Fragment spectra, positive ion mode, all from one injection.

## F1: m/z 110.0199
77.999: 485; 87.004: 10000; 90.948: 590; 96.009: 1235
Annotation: Probably not a sample metabolite as such: magnesium adduct ion, MgC2H4N3O+. It comes off at 182 s.

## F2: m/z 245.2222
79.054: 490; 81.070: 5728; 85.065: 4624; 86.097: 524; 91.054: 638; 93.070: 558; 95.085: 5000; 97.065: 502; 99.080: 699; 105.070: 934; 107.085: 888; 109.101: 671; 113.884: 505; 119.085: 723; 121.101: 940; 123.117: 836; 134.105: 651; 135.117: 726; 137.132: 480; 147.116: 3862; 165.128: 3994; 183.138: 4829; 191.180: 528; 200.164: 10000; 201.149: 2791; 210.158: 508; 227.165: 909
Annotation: Losses from the precursor: C2H7N to 200.164. By mass alone: 123.117 C9H15+, 109.101 C8H13+, 99.080 C6H11O+, 95.085 C7H11+, 86.097 C5H12N+, 85.065 C5H9O+, 81.070 C6H9+. Formula candidates: C13H29N2O2+ (score 0.09, explains 69%). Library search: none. It comes off at 179 s.

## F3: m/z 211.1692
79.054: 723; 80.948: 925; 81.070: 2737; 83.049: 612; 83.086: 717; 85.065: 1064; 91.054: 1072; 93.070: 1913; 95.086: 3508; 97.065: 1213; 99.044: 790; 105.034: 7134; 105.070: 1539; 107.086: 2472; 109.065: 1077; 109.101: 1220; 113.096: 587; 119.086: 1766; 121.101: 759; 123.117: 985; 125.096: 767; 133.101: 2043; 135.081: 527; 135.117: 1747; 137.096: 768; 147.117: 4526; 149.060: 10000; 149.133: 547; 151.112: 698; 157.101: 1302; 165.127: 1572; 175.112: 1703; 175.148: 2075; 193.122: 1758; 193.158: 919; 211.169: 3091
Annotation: Ion C13H23O2+, likely [M+H]+ of C13H22O2; structure open. It comes off at 184 s.
Fragment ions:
- m/z 211.169 precursor
- m/z 193.158 C13H21O+ (H2O lost)
- m/z 175.148 C13H19+ (2 H2O lost)
- m/z 165.127 C11H17O+ (C2H6O lost)
- m/z 151.112 C10H15O+ (C3H8O lost)
- m/z 149.133 C11H17+ (C2H6O2 lost)
- m/z 147.117 C11H15+ (C2H8O2 lost)
- m/z 137.096 C9H13O+ (C4H10O lost)
- m/z 135.117 C10H15+ (C3H8O2 lost)
- m/z 133.101 C10H13+ (C3H10O2 lost)
- m/z 125.096 C8H13O+ (C5H10O lost)
- m/z 123.117 C9H15+ (C4H8O2 lost)
- m/z 121.101 C9H13+ (C4H10O2 lost)
- m/z 113.096 C7H13O+ (C6H10O lost)
- m/z 109.101 C8H13+
- m/z 109.065 C7H9O+
- m/z 107.086 C8H11+
- m/z 105.070 C8H9+
- m/z 99.044 C5H7O2+
- m/z 97.065 C6H9O+
- m/z 95.086 C7H11+
- m/z 93.070 C7H9+
- m/z 91.054 C7H7+
- m/z 85.065 C5H9O+
- m/z 83.086 C6H11+
- m/z 83.049 C5H7O+
- m/z 81.070 C6H9+
- m/z 79.054 C6H7+

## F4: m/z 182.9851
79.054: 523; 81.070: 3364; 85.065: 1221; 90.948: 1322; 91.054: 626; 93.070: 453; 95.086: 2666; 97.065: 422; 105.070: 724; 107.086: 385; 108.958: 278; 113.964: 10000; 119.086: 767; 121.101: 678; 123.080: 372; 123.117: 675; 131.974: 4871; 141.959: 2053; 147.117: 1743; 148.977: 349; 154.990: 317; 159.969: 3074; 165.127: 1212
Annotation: Likely inorganic or metal-containing ion. A better scan would help confirm this. It comes off at 182 s.

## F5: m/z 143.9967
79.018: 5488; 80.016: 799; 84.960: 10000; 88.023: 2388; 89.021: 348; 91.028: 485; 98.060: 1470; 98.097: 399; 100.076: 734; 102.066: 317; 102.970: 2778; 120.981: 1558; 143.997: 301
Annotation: Probably not a sample metabolite as such: calcium adduct ion, CaC3H6NO3+. It comes off at 187 s.

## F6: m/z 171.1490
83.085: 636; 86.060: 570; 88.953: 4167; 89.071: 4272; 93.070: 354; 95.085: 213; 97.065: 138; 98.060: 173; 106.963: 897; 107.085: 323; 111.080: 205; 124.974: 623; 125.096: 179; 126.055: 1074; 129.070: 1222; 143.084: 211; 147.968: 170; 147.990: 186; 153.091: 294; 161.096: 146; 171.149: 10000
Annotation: Ion C9H19N2O+, likely [M+H]+ of C9H18N2O; structure open. It comes off at 193 s.

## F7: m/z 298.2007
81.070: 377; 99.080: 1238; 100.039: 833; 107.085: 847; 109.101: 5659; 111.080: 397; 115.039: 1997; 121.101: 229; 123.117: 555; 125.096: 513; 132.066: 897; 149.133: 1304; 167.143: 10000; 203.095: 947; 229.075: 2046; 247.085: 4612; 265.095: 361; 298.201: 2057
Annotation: Ion formula probably C16H28NO4+. It comes off at 188 s.
Fragment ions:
- m/z 298.201 precursor
- m/z 167.143 C11H19O+
- m/z 149.133 C11H17+
- m/z 132.066 C5H10NO3+
- m/z 125.096 C8H13O+
- m/z 123.117 C9H15+
- m/z 115.039 C5H7O3+
- m/z 109.101 C8H13+
- m/z 107.085 C8H11+
- m/z 100.039 C4H6NO2+
- m/z 99.080 C6H11O+

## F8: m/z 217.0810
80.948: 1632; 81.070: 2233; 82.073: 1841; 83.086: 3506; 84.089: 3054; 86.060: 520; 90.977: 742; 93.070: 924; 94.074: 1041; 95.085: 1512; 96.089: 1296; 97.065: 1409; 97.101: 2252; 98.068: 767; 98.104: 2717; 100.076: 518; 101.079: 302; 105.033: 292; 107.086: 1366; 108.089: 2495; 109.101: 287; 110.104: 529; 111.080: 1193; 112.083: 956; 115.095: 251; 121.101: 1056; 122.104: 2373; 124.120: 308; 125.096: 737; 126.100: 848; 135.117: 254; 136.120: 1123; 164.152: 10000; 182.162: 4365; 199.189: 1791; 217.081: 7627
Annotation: By mass alone: 100.076 C5H10NO+, 86.060 C4H8NO+. No confident formula. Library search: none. It comes off at 189 s.

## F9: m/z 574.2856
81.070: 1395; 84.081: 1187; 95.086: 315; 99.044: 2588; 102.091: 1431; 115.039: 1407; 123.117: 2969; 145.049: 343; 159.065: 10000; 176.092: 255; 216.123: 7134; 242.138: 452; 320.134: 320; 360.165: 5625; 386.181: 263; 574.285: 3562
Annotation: Ion formula probably C27H44NO12+. It comes off at 173 s.
Fragment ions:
- m/z 574.285 precursor
- m/z 360.165 C16H26NO8+
- m/z 242.138 C12H20NO4+
- m/z 216.123 C10H18NO4+
- m/z 159.065 C7H11O4+
- m/z 123.117 C9H15+
- m/z 115.039 C5H7O3+
- m/z 102.091 C5H12NO+
- m/z 99.044 C5H7O2+
- m/z 84.081 C5H10N+
- m/z 81.070 C6H9+

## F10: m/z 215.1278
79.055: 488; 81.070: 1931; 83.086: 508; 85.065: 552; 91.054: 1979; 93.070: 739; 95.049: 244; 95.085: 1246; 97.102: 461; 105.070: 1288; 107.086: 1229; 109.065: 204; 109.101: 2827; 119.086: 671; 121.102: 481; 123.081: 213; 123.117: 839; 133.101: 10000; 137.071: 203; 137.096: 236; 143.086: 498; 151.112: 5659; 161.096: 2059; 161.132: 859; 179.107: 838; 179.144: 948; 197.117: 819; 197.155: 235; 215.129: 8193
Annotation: Tentatively the lipid FA 11:2;O2 (C11H18O4, [M+H]+). It comes off at 168 s.
Fragment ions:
- m/z 215.129 precursor
- m/z 197.117 C11H17O3+ (H2O lost)
- m/z 179.107 C11H15O2+ (2 H2O lost)
- m/z 161.096 C11H13O+ (3 H2O lost)
- m/z 151.112 C10H15O+ (CH2O2 + H2O lost)
- m/z 143.086 C11H11+ (H8O4 lost)
- m/z 133.101 C10H13+ (CH6O4 lost)
- m/z 123.117 C9H15+ (C2H4O4 lost)
- m/z 121.102 C9H13+ (C2H6O4 lost)
- m/z 119.086 C9H11+ (C2H8O4 lost)
- m/z 109.101 C8H13+
- m/z 107.086 C8H11+
- m/z 105.070 C8H9+
- m/z 97.102 C7H13+
- m/z 95.085 C7H11+
- m/z 93.070 C7H9+
- m/z 91.054 C7H7+
- m/z 85.065 C5H9O+
- m/z 83.086 C6H11+
- m/z 81.070 C6H9+
- m/z 79.055 C6H7+

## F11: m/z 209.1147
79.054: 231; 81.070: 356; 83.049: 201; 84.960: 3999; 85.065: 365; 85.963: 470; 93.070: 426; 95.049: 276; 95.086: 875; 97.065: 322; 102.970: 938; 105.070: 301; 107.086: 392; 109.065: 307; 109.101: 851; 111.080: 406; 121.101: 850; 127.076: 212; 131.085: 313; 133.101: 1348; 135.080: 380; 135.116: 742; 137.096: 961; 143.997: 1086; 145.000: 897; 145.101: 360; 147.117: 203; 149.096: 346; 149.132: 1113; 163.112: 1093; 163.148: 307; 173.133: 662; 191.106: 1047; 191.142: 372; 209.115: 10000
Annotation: Ion formula probably C10H18NaO3+. It comes off at 177 s.

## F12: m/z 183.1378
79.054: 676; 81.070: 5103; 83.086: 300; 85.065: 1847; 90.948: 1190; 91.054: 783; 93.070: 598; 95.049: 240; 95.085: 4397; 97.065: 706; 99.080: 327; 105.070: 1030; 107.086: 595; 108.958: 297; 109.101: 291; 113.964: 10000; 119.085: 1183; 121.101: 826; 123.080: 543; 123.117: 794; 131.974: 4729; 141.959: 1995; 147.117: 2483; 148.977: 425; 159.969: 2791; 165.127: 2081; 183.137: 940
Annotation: Ion C11H19O2+, likely [M+H]+ of C11H18O2; structure open. Some main peaks are unassigned, so the spectrum may be mixed. It comes off at 180 s.

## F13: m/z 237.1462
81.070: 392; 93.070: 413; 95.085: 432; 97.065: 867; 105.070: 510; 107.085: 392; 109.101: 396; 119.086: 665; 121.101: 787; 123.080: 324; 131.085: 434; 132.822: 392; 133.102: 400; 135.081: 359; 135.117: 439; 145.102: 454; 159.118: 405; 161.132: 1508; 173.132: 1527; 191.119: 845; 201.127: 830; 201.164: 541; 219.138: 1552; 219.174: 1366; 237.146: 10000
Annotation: Ion C12H22NaO3+, likely [M+Na]+ of C12H22O3; structure open. This ion alone may not settle the call. It comes off at 188 s.
Fragment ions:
- m/z 237.146 precursor
- m/z 161.132 C12H17+ (H5NaO3 lost)
- m/z 159.118 C12H15+ (H7NaO3 lost)
- m/z 145.102 C11H13+ (CH9NaO3 lost)
- m/z 135.117 C10H15+
- m/z 135.081 C9H11O+
- m/z 133.102 C10H13+
- m/z 131.085 C10H11+
- m/z 123.080 C8H11O+
- m/z 121.101 C9H13+
- m/z 119.086 C9H11+
- m/z 109.101 C8H13+
- m/z 107.085 C8H11+
- m/z 105.070 C8H9+
- m/z 97.065 C6H9O+
- m/z 95.085 C7H11+
- m/z 93.070 C7H9+
- m/z 81.070 C6H9+

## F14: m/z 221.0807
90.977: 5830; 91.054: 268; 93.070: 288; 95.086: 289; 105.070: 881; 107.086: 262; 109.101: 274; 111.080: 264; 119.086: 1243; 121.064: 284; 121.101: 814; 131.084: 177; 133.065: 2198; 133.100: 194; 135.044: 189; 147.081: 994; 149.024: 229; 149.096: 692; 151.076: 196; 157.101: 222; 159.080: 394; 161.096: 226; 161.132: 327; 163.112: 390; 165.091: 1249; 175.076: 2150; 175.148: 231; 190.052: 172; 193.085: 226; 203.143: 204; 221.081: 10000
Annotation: Ion C12H13O4+, likely [M+H]+ of C12H12O4; structure open. It comes off at 195 s.
Fragment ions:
- m/z 221.081 precursor
- m/z 175.076 C11H11O2+ (CH2O2 lost)
- m/z 165.091 C10H13O2+ (C2O2 lost)
- m/z 159.080 C11H11O+ (CH2O3 lost)
- m/z 149.096 C10H13O+ (C2O3 lost)
- m/z 147.081 C10H11O+ (C2H2O3 lost)
- m/z 133.065 C9H9O+ (C3H4O3 lost)
- m/z 121.101 C9H13+ (C3O4 lost)
- m/z 121.064 C8H9O+
- m/z 119.086 C9H11+
- m/z 107.086 C8H11+
- m/z 105.070 C8H9+
- m/z 93.070 C7H9+
- m/z 91.054 C7H7+

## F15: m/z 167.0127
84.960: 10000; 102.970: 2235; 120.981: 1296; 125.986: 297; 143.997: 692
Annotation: Likely inorganic or metal-containing ion. It comes off at 176 s.

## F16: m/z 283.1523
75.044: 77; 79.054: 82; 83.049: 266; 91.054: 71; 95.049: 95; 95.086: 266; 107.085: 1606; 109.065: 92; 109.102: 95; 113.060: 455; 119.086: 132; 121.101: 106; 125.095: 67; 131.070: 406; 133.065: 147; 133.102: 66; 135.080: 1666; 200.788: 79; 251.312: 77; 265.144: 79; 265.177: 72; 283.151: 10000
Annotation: Ion C13H24NaO5+, likely [M+Na]+ of C13H24O5; structure open. This ion alone may not settle the call. It comes off at 176 s.
Fragment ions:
- m/z 283.151 precursor
- m/z 135.080 C9H11O+
- m/z 133.065 C9H9O+
- m/z 131.070 C6H11O3+
- m/z 125.095 C8H13O+
- m/z 121.101 C9H13+
- m/z 119.086 C9H11+
- m/z 113.060 C6H9O2+
- m/z 109.102 C8H13+
- m/z 109.065 C7H9O+
- m/z 107.085 C8H11+
- m/z 95.086 C7H11+
- m/z 95.049 C6H7O+
- m/z 91.054 C7H7+
- m/z 83.049 C5H7O+
- m/z 79.054 C6H7+
- m/z 75.044 C3H7O2+

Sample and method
Source: Homo sapiens
Instrument: Q Exactive
Preparation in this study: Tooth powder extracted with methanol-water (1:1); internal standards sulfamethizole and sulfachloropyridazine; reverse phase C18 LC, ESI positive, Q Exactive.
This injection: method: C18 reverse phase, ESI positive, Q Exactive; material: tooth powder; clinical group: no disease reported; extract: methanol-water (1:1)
Dataset: phase2 1000 teeth
Accession: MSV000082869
